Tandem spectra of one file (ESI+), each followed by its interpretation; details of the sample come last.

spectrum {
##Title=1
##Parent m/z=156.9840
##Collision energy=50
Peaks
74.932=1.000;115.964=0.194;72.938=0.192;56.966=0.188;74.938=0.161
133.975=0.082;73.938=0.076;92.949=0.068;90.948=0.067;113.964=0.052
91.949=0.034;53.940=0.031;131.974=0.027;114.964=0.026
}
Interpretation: Likely inorganic or metal-containing ion. Retention time: 293 s.

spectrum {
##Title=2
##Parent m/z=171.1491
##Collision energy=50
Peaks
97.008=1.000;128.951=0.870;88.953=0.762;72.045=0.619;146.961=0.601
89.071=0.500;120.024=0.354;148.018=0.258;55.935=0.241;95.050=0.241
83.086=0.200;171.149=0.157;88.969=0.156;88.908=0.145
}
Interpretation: Peaks explained: 89.071 C3H9N2O+, 83.086 C6H11+, 72.045 C3H6NO+. Tentative composition C9H19N2O+. Some main peaks are unassigned, so the spectrum may be mixed. The spectrum may be mixed. Retention time: 294 s.

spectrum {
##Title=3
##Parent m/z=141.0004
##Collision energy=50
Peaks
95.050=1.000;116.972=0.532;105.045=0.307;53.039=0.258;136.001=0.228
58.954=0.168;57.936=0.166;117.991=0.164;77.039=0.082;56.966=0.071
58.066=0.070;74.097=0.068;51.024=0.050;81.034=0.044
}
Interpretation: Main product ions: 81.034 C5H5O+, 77.039 C6H5+, 53.039 C4H5+, 51.024 C4H3+. The ion is C6H5O2S+. Possibly formed in the source. Some main peaks are unassigned, so the spectrum may be mixed. The spectrum may be mixed. Retention time: 294 s.

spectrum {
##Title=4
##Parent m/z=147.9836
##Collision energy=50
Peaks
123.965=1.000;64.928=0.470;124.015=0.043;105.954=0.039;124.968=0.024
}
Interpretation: Likely inorganic or metal-containing ion. The spectrum may be mixed. Retention time: 295 s.

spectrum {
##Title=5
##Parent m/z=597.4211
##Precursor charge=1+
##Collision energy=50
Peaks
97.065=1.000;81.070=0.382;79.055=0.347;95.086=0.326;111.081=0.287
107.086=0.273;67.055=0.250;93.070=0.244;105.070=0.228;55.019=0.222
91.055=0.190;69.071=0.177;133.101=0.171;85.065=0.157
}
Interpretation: Ranked ion formulas (unconfirmed): C30H61O11+ 0.86. The first would be C30H60O11 as [M+H]+. Under C30H61O11+: main product ions: 97.065 C6H9O+, 81.070 C6H9+. Retention time: 293 s.

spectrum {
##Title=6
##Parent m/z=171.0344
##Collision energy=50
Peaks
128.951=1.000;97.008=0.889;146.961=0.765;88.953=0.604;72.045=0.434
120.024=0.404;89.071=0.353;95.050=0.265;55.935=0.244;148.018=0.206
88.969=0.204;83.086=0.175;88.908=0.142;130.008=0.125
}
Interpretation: Unassigned. The spectrum may be mixed. Retention time: 293 s.

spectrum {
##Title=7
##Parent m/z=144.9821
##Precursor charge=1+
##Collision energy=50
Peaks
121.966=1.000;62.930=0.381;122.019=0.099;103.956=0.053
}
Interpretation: Likely inorganic or metal-containing ion. Retention time: 293 s.

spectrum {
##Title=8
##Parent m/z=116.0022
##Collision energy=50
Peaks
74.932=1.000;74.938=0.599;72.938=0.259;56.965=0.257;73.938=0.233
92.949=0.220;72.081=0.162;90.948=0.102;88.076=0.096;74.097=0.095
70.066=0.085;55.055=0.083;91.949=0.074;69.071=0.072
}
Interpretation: Likely inorganic or metal-containing ion. The spectrum may be mixed. Retention time: 293 s.

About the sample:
MS platform: Thermo Q Exactive HF hybrid Orbitrap
Run type: pooled QC
This injection: material: Phytoplankton
Title: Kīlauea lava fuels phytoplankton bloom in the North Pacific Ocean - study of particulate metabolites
